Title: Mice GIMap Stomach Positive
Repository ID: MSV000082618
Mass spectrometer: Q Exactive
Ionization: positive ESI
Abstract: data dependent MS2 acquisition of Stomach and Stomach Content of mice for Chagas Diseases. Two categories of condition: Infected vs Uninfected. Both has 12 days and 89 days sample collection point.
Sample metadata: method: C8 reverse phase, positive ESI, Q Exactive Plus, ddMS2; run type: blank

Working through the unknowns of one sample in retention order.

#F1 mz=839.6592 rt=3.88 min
[184.0732:1000]
[86.0963:745] (C5H12N+)
[124.9998:246]
[780.5825:149]
[71.0729:125]
[146.9815:103] (C2H5NaO4P+)
[656.5941:84] (C41H79NNaO3+)
[839.6530:69] (C46H93N2NaO7P+ precursor)
[98.9842:54]
ID: Tentative composition C46H93N2NaO7P+. The call may need more than this one scan. (p = 0.57)

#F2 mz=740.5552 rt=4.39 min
[86.0963:1000] (C5H12N+)
[146.9817:817] (C2H5NaO4P+)
[681.4846:427]
[67.0543:380] (C5H7+)
[306.2781:284] (C20H36NO+)
[69.0334:284] (C4H5O+)
[81.0699:261] (C6H9+)
[69.0699:244] (C5H9+)
[95.0855:240] (C7H11+)
[55.0545:220] (C4H7+)
[79.0541:219] (C6H7+)
[93.0697:209] (C7H9+)
[71.0728:208]
[57.0701:208] (C4H9+)
ID: Ion C40H80NNaO7P+, likely [M+Na]+ of C40H80NO7P; structure open. Class: Glycerophospholipids. (p = 0.82)

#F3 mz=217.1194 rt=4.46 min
[194.0174:1000]
[70.0651:508] (C4H8N+)
[217.1219:432]
[193.9986:383]
[176.0929:236] (C8H10N5+)
[72.0808:220] (C4H10N+)
[175.0978:180] (C9H11N4+)
[149.0820:119] (C7H9N4+)
[134.0711:112] (C7H8N3+)
[135.0665:107] (C6H7N4+)
[177.1002:98]
[86.0964:98]
[136.0743:88]
[110.0709:84] (C5H8N3+)
ID: Tentative composition C10H13N6+. Another ion of the same compound would help confirm this. (p = 0.85)

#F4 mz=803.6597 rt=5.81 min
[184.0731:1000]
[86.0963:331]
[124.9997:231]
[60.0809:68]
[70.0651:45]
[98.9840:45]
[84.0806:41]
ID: Low-mass fragments fit 86.0963 C5H12N+, 60.0809 C3H10N+. No formula scored well. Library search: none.

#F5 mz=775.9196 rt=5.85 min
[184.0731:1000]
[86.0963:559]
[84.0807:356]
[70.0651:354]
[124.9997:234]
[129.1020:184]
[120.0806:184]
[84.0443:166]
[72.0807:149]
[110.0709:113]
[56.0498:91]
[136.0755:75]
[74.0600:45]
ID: Low-mass fragments fit 136.0755 C8H10NO+, 129.1020 C6H13N2O+, 120.0806 C8H10N+, 110.0709 C5H8N3+, 86.0963 C5H12N+, 84.0807 C5H10N+, 84.0443 C4H6NO+, 72.0807 C4H10N+, 70.0651 C4H8N+, 56.0498 C3H6N+. No formula scored well. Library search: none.

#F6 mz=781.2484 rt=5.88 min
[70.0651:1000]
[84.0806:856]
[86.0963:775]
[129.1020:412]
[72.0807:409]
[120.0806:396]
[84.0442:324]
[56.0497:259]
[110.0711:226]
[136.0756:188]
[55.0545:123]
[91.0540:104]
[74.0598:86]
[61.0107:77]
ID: Low-mass fragments fit 136.0756 C8H10NO+, 129.1020 C6H13N2O+, 120.0806 C8H10N+, 110.0711 C5H8N3+, 91.0540 C7H7+, 86.0963 C5H12N+, 84.0806 C5H10N+, 84.0442 C4H6NO+, 74.0598 C3H8NO+, 72.0807 C4H10N+, 70.0651 C4H8N+, 56.0497 C3H6N+, 55.0545 C4H7+. No formula scored well. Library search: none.

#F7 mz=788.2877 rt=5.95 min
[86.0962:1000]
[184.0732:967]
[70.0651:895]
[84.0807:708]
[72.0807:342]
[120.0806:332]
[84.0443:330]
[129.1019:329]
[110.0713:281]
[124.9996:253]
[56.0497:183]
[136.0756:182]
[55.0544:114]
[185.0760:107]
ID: Low-mass fragments fit 136.0756 C8H10NO+, 129.1019 C6H13N2O+, 120.0806 C8H10N+, 110.0713 C5H8N3+, 86.0962 C5H12N+, 84.0807 C5H10N+, 84.0443 C4H6NO+, 72.0807 C4H10N+, 70.0651 C4H8N+, 56.0497 C3H6N+, 55.0544 C4H7+. No formula scored well. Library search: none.

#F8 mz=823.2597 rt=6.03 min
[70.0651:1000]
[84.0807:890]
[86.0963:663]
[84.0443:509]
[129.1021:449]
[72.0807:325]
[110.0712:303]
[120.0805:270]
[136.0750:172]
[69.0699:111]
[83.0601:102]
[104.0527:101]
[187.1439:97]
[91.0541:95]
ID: Low-mass fragments fit 136.0750 C8H10NO+, 129.1021 C6H13N2O+, 120.0805 C8H10N+, 110.0712 C5H8N3+, 91.0541 C7H7+, 86.0963 C5H12N+, 84.0807 C5H10N+, 84.0443 C4H6NO+, 83.0601 C4H7N2+, 72.0807 C4H10N+, 70.0651 C4H8N+, 69.0699 C5H9+. No formula scored well. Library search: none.

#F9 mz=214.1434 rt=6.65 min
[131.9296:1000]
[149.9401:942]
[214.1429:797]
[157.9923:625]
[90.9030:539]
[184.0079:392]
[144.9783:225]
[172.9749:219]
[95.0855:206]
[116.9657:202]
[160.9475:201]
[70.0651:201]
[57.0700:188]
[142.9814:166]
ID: Tentative composition C11H20NO3+. Another ion of the same compound would help confirm this. Much of the strong signal is not assigned to this ion.

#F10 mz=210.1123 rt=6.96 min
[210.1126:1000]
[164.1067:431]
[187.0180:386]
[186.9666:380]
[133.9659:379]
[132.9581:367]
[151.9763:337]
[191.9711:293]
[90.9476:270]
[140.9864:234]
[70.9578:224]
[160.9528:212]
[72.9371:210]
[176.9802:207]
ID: Tentative composition C11H16NO3+. Another ion of the same compound would help confirm this. Much of the strong signal is not assigned to this ion.
